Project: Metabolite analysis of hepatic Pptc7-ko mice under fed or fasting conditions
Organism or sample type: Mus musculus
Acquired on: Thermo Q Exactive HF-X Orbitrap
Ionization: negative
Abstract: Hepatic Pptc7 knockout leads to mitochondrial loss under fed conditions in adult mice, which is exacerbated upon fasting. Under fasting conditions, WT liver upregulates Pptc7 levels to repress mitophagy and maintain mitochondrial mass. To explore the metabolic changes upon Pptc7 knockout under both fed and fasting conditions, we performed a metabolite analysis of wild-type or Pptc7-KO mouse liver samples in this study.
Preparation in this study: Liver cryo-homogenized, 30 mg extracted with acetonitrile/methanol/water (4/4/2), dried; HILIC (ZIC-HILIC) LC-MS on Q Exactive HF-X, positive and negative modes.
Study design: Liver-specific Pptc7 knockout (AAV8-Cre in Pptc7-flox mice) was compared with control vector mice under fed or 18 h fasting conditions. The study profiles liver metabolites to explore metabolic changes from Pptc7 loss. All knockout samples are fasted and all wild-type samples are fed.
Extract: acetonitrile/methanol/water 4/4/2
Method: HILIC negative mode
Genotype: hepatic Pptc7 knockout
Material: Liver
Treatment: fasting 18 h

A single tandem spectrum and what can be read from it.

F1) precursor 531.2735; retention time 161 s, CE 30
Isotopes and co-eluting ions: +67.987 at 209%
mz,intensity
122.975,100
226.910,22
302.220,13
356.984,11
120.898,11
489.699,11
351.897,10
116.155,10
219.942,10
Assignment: Tentative formulas, best first: C25H43N2O8S- (score 0.15, explains 44%).
